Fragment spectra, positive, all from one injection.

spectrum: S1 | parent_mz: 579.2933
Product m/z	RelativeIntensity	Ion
301.139	100	C16H22NaO4+
412.290	18
426.301	14
395.261	13
409.283	11
426.271	5
579.292	5	C32H44NaO8+ precursor
366.264	5
373.232	4	C21H34NaO4+
175.132	3
373.204	2
367.269	2
380.279	2
426.328	2
426.354	2
426.224	2
233.176	1
371.192	1
203.132	1
380.230	1
371.209	1
380.320	1
END
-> Best ion formula, uncertain: C32H44NaO8+. (p = 0.59). RT = 1.3 min

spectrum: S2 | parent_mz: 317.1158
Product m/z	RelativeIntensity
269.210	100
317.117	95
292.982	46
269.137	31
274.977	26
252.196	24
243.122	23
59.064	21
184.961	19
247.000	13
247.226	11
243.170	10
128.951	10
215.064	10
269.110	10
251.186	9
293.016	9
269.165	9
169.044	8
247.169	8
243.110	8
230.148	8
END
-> Best ion formula, uncertain: C16H22KO4+. A better scan would help confirm this. Much of the strong signal is not assigned to this ion. RT = 1.3 min

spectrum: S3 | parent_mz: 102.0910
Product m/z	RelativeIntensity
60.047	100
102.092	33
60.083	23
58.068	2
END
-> Best ion formula, uncertain: C5H12NO+. Much of the strong signal is not assigned to this ion. RT = 1.3 min

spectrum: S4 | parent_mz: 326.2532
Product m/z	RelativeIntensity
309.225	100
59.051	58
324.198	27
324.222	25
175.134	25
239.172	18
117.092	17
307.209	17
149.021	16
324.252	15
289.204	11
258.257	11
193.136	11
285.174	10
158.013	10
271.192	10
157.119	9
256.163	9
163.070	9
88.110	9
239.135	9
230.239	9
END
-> Best ion formula, uncertain: C15H36NO6+. This spectrum alone may not be enough to confirm it. Much of the strong signal is not assigned to this ion. RT = 1.3 min

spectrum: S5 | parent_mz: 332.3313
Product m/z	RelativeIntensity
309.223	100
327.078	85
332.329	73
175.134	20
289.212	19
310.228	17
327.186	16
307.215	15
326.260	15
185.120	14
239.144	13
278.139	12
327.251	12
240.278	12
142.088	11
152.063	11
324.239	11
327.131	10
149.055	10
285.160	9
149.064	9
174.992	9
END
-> Best ion formula, uncertain: C23H42N+. A better scan would help confirm this. Much of the strong signal is not assigned to this ion. RT = 1.3 min

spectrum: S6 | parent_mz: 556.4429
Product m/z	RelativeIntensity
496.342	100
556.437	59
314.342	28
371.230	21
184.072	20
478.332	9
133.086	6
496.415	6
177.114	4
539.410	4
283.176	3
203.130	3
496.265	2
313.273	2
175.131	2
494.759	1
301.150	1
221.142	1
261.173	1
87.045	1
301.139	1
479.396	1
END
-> The ion is C28H62NO9+. RT = 1.5 min

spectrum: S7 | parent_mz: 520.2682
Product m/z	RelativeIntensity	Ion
503.243	100	C31H35O6+ (loss of NH3)
119.085	18	C9H11+
249.111	14	C14H17O4+
520.271	13	C31H38NO6+ precursor
383.185	9	C23H27O5+
503.311	8
369.172	7
159.064	6	C7H11O4+
133.064	5	C9H9O+
105.070	5	C8H9+
383.304	4
397.173	3
160.067	3
119.048	3
383.154	3
263.126	3
133.086	3
293.098	2
381.299	2
161.069	2
443.337	2
307.118	2
END
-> Best ion formula, uncertain: C31H38NO6+. (p = 0.58). RT = 1.7 min

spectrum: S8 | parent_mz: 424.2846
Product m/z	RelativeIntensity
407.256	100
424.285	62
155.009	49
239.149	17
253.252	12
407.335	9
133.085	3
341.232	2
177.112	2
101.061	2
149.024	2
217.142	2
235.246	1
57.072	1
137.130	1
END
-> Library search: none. Tentative formulas, best first: C20H43NO6P+ (81% of fragment height). Losses from the precursor: NH3 to 407.256. RT = 1.7 min

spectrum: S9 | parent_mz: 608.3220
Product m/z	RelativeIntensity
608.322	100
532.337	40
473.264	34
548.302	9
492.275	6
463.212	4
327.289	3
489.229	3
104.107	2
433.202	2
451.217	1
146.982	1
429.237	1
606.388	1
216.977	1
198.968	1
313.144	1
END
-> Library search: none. Tentative formulas, best first: C30H51NNaO8S+ (94% of fragment height). Losses from the precursor: C2H4O2 to 548.302. Fragments with one fitting formula: 104.107 C5H14NO+. RT = 1.9 min

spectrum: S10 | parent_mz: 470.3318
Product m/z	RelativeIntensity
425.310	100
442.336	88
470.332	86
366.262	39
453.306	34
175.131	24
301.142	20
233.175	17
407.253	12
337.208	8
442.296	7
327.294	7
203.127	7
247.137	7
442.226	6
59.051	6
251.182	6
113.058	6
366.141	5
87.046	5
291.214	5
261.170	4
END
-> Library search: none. No confident formula. Losses from the precursor: NH3 to 453.306, CO to 442.336, CH3NO to 425.310. RT = 2.1 min

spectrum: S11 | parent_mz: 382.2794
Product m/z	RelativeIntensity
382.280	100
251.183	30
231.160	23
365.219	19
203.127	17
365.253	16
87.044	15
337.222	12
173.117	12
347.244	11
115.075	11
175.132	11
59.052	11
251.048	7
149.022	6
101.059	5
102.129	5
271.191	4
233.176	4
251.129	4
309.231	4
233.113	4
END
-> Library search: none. No confident formula. Losses from the precursor: NH3 to 365.253, C2H7N to 337.222. Fragments with one fitting formula: 87.044 C4H7O2+. RT = 2.1 min

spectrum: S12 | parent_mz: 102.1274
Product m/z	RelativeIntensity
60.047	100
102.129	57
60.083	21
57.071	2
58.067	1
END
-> Best ion formula, uncertain: C6H16N+. Much of the strong signal is not assigned to this ion. RT = 2.1 min

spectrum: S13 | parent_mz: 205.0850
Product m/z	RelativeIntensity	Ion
149.022	100	C8H5O3+ (loss of C4H8)
143.153	69
121.027	17	C7H5O2+ (loss of C5H8O)
143.119	16
57.071	3
65.040	2
57.080	2
162.121	1
103.001	1
END
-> Likely Monobutyl phthalate, CCCCOC(=O)c1ccccc1C(=O)O or a close isomer (C12H14O4, [M+H-H2O]+). Likely class: Benzene and substituted derivatives. (p = 0.75). RT = 2.2 min.
Possible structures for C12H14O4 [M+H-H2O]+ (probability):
- Monobutyl phthalate, CCCCOC(=O)c1ccccc1C(=O)O: 0.45
- other: 0.55

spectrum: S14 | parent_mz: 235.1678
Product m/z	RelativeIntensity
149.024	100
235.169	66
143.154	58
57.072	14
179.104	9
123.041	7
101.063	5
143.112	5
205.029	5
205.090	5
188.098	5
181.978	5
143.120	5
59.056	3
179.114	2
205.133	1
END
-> Best ion formula, uncertain: C15H23O2+. A better scan would help confirm this. Much of the strong signal is not assigned to this ion. RT = 2.2 min

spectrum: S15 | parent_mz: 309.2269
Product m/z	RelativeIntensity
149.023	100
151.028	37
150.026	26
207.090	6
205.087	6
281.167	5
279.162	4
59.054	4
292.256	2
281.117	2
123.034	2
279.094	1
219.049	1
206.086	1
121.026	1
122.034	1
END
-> Best ion formula, uncertain: C15H33O6+. Another ion of the same compound would help confirm this. RT = 2.2 min

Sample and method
Source: Mus musculus
Run type: standard
Method: QTOF positive mode
Material: lipid standards
Study: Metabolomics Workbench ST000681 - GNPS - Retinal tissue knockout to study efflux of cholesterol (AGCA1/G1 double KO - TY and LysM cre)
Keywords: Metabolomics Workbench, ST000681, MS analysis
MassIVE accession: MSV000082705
